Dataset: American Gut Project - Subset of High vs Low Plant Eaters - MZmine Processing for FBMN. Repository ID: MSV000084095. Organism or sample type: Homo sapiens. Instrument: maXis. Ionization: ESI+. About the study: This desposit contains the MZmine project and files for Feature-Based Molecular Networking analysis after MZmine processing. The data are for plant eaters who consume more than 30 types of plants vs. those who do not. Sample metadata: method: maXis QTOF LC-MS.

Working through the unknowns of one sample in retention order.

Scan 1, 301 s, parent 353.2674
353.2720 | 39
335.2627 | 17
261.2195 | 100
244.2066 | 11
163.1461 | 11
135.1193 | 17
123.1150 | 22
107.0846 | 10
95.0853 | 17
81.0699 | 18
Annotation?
Peaks explained: 261.2195 C18H29O+, 123.1150 C9H15+, 95.0853 C7H11+, 81.0699 C6H9+. A weak lead: MG 18:3, C21H36O4, [M+H]+.

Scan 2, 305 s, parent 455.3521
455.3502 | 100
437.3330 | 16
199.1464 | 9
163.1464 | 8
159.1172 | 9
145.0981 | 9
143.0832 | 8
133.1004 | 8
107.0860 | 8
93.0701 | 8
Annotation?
Fragments: 199.1464 C15H19+, 133.1004 C10H13+, 107.0860 C8H11+. Ion formula probably C30H47O3+.

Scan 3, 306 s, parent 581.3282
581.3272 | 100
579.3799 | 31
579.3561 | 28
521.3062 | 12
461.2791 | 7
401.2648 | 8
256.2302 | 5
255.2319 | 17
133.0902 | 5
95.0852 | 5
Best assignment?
Precursor loses C2H4O2 to 521.3062, C6H12O6 to 401.2648. By mass alone: 95.0852 C7H11+.

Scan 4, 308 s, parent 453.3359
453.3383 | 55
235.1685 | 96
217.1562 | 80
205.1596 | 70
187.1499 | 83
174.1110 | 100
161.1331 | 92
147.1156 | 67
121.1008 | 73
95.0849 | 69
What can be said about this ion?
By mass alone: 147.1156 C11H15+, 121.1008 C9H13+, 95.0849 C7H11+.

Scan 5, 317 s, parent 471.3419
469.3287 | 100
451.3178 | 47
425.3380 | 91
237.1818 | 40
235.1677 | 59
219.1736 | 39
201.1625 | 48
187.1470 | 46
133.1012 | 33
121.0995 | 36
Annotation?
Composition C30H47O4+; not identified further. A better scan would help confirm this.

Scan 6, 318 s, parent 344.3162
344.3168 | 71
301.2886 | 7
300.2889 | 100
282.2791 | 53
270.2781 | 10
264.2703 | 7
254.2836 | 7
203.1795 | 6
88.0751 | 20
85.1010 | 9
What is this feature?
By mass alone: 88.0751 C4H10NO+, 85.1010 C6H13+. Tentative formulas, best first: C20H42NO3+, score 0.92. If right, neutral C20H41NO3, [M+H]+.

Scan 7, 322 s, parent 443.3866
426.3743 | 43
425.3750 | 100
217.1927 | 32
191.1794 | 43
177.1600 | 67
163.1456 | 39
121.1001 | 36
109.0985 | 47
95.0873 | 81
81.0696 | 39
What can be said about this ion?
Precursor loses H2O to 425.3750. Fragment formulas: 425.3750 C30H49O+, 191.1794 C14H23+. Composition C30H51O2+; not identified further.

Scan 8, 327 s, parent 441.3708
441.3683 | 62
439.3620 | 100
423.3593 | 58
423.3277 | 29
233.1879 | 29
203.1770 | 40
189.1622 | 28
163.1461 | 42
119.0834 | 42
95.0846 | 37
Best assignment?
Precursor loses H2O to 423.3593. Fragment formulas: 423.3593 C30H47O+, 163.1461 C12H19+, 119.0834 C9H11+. Composition C30H49O2+; not identified further.

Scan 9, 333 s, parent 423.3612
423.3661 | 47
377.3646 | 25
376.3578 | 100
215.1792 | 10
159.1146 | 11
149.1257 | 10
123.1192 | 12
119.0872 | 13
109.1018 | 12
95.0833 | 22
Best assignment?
Ion formula probably C30H47O+. This ion alone may not settle the call.

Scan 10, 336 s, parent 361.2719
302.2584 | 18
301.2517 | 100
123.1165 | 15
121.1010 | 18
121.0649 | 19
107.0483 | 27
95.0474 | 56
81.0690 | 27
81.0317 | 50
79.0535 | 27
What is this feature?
Precursor loses C2H4O2 to 301.2517. Fragment formulas: 301.2517 C21H33O+, 107.0483 C7H7O+, 95.0474 C6H7O+, 81.0690 C6H9+, 81.0317 C5H5O+, 79.0535 C6H7+. Ion formula probably C23H37O3+.

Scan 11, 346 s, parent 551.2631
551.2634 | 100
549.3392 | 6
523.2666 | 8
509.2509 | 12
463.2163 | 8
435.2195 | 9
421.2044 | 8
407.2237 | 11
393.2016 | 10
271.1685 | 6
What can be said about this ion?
Precursor loses CO to 523.2666, C2H2O to 509.2509.

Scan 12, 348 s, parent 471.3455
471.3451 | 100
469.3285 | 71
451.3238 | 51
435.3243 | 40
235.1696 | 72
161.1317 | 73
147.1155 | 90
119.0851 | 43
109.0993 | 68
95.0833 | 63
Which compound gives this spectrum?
Precursor loses 2 H2O to 435.3243. Assigned ions: 161.1317 C12H17+, 147.1155 C11H15+. Ion C30H47O4+, likely [M+H]+ of C30H46O4; structure open.

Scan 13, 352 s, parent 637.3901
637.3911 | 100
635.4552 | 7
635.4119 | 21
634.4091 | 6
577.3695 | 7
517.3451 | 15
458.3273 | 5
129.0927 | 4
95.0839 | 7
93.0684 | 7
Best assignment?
Precursor loses C2H4O2 to 577.3695.

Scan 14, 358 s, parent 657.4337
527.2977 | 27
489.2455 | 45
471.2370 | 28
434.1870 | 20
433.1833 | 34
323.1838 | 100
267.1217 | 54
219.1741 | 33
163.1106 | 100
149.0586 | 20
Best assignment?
Peaks explained: 489.2455 C27H37O8+, 323.1838 C18H27O5+, 267.1217 C14H19O5+, 163.1106 C11H15O+. Tentatively CC(C)(C)c1cc(CCC(=O)OCC(CO)(CO)COC(=O)CCc2cc(C(C)(C)C)c(O)c(C(C)(C)C)c2)cc(C(C)(C)C)c1O or a related isomer (C39H60O8, [M+H]+). Class: Benzene and substituted derivatives.
Structure candidates for C39H60O8 [M+H]+, most likely first: CC(C)(C)c1cc(CCC(=O)OCC(CO)(CO)COC(=O)CCc2cc(C(C)(C)C)c(O)c(C(C)(C)C)c2)cc(C(C)(C)C)c1O 44%; CC(C)(C)c1cc(CCC(=O)OCC(C)(COC(=O)CCc2cc(C(C)(C)C)c(O)c(C(C)(C)C)c2)C(O)O)cc(C(C)(C)C)c1O 7%; other 49%

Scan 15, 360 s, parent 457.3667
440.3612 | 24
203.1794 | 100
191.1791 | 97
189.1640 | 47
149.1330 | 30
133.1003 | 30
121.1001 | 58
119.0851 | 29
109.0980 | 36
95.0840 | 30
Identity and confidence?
Fragments: 203.1794 C15H23+, 191.1791 C14H23+, 133.1003 C10H13+, 121.1001 C9H13+. Likely Oleanolic acid, CC1(C)CCC2(C(=O)O)CCC3(C)C(=CCC4C5(C)CCC(O)C(C)(C)C5CCC43C)C2C1 or a close isomer (C30H48O3, [M+H]+). Class: Prenol lipids.
Structure candidates for C30H48O3 [M+H]+, most likely first: Oleanolic acid, CC1(C)CCC2(C(=O)O)CCC3(C)C(=CCC4C5(C)CCC(O)C(C)(C)C5CCC43C)C2C1 20%; Katonic acid, CC1(C(=O)O)CCC2(C)CCC3(C)C(=CCC4C5(C)CCC(O)C(C)(C)C5CCC43C)C2C1 10%; Maprounic acid b805169k075, CC1CCC2(C)CCC3(C)C(=CCC4C5(C)CCC(O)C(C)(C)C5CCC43C)C2C1C(=O)O 10%; Ursolic acid (Malol), CC1CC(C(=O)O)C2CCC3(C)C(=CCC4C5(C)CCC(O)C(C)(C)C5CCC43C)C2C1C 9%; Dulcioic acid, CC1C(C(=O)O)CCC2(C)CCC3(C)C(=CCC4C5(C)CCC(O)C(C)(C)C5CCC43C)C12 9%; other 42%

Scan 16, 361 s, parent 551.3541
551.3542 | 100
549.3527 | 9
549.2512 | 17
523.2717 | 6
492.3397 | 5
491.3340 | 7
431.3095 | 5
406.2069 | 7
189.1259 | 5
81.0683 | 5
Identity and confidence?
Precursor loses C2H4O2 to 491.3340. Ion formula probably C29H52NaO8+. A better scan would help confirm this.

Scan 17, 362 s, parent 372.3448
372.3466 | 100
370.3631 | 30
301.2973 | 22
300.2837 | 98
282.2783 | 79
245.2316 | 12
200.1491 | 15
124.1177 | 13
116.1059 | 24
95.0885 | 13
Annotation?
Peaks explained: 282.2783 C18H36NO+, 116.1059 C6H14NO+. Ion formula probably C22H46NO3+.

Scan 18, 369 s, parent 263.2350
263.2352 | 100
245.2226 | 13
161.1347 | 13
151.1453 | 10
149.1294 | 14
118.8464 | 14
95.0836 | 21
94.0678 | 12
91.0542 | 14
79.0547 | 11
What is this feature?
Precursor loses H2O to 245.2226. Peaks explained: 245.2226 C18H29+, 95.0836 C7H11+, 91.0542 C7H7+. Ion formula probably C18H31O+. Possibly formed in the source.

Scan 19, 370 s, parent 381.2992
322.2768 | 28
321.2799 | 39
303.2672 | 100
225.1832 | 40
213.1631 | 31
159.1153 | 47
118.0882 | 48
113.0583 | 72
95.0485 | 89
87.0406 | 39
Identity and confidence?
Ion formula probably C23H41O4+. Much of the strong signal is not assigned to this ion.

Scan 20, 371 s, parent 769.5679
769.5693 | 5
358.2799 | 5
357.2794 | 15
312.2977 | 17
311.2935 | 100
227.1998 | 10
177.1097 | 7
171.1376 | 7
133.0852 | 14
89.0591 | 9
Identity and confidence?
Tentatively CCCCCCCCCCCCCCCCCC(=O)OCCOCCOCCOCCOCCOCCOCCOCCOCCOCCOCCO or a related isomer (C40H80O13, [M+H]+).
Structure candidates for C40H80O13 [M+H]+, most likely first: CCCCCCCCCCCCCCCCCC(=O)OCCOCCOCCOCCOCCOCCOCCOCCOCCOCCOCCO 64%; other 36%

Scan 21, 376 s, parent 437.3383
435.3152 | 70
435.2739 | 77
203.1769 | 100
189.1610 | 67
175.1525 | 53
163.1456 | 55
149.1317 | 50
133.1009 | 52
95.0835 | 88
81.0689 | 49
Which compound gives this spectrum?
Composition C30H45O2+; not identified further. A better scan would help confirm this.

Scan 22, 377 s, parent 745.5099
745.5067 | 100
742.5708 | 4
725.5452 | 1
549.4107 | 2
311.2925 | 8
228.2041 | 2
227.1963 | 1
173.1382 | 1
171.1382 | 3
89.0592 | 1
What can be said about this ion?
By mass alone: 89.0592 C4H9O2+. Often a marker: 89.0592 (polyethylene glycol unit); isomers are possible.

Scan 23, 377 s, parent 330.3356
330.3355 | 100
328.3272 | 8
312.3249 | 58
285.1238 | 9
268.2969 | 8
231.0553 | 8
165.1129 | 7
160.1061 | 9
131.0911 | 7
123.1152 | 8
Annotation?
Precursor loses H2O to 312.3249. Peaks explained: 312.3249 C20H42NO+, 268.2969 C18H38N+. Composition C20H44NO2+; not identified further.

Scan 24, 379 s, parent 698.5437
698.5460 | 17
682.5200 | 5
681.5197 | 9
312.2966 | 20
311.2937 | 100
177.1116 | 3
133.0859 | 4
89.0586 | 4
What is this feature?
Main product ions: 311.2937 C20H39O2+, 133.0859 C6H13O3+, 89.0586 C4H9O2+. Likely CCCCCCCCCCCCCCCCCC(=O)OCCOCCOCCOCCOCCOCCOCCOCCOCCO or a close isomer (C36H72O11, [M+NH4]+).
Structure candidates for C36H72O11 [M+NH4]+, most likely first: CCCCCCCCCCCCCCCCCC(=O)OCCOCCOCCOCCOCCOCCOCCOCCOCCO 70%; other 30%

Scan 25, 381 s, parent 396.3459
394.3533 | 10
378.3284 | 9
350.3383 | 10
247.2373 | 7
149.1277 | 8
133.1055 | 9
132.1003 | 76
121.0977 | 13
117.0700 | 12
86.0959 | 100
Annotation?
Main product ions: 132.1003 C6H14NO2+, 117.0700 C9H9+, 86.0959 C5H12N+. A weak lead: FA 18:1 amide of leucine, C24H45NO3, [M+H]+.

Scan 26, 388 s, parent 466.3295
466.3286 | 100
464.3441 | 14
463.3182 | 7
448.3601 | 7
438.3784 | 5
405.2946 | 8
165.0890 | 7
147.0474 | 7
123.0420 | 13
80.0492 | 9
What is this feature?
By mass alone: 80.0492 C5H6N+.

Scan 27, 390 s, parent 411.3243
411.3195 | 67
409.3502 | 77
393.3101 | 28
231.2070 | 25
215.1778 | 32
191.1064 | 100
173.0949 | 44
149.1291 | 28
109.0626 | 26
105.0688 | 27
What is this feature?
Precursor loses H2O to 393.3101. Fragment formulas: 393.3101 C28H41O+, 215.1778 C16H23+, 191.1064 C12H15O2+, 173.0949 C12H13O+. Ion formula probably C28H43O2+.

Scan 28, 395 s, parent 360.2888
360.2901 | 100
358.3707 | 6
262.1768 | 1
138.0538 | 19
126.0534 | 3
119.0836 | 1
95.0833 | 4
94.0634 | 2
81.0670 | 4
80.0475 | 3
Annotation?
Ion formula probably C23H38NO2+.

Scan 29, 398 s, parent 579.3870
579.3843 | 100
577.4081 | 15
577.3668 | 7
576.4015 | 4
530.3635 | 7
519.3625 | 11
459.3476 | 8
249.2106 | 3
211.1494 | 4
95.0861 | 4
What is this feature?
Precursor loses C2H4O2 to 519.3625. By mass alone: 95.0861 C7H11+.

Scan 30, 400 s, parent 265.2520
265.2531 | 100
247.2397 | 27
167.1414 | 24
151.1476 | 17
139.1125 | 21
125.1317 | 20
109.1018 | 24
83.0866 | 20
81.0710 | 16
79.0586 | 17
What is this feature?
Precursor loses H2O to 247.2397. Ion C18H33O+, likely [M+H]+ of C18H32O; structure open.

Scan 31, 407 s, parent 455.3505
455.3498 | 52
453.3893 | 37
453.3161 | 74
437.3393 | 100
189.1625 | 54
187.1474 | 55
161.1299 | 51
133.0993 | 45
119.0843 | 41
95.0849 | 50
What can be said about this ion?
Precursor loses H2O to 437.3393. By mass alone: 95.0849 C7H11+.

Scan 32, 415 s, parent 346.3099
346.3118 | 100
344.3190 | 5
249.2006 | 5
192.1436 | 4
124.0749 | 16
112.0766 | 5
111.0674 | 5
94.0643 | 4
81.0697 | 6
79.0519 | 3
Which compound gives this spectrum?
By mass alone: 94.0643 C6H8N+, 81.0697 C6H9+.

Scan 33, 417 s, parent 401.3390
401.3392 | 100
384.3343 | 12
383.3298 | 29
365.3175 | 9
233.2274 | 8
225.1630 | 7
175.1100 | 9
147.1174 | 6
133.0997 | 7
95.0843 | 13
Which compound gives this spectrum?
Precursor loses 2 H2O to 365.3175. Ion C27H45O2+, likely [M+H]+ of C27H44O2; structure open.
Structure candidates for C27H44O2 [M+H]+, most likely first: 7-Oxocholesterol, CC(C)CCCC(C)C1CCC2C3C(=O)C=C4CC(O)CCC4(C)C3CCC12C 20%; alfacalcidol, C=C1C(=CC=C2CCCC3(C)C2CCC3C(C)CCCC(C)C)CC(O)CC1O 12%; CC(C)CCCC(C)C1CCC2C3CCC45OC4C(=O)CCC5(C)C3CCC12C 10%; 7-Dehydrocholesterol 5,6-oxide, CC(C)CCCC(C)C1CCC2C3=CC4OC45CC(O)CCC5(C)C3CCC21C 7%; CC(C)CCCC(C)C1CCC2C3CC(=O)C4C(=O)CCCC4(C)C3CCC12C 7%; other 44%

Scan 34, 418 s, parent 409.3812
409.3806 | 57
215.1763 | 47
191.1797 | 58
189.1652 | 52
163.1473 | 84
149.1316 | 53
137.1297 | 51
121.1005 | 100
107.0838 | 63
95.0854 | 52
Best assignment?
Fragment formulas: 163.1473 C12H19+, 121.1005 C9H13+. Composition C30H49+; not identified further.
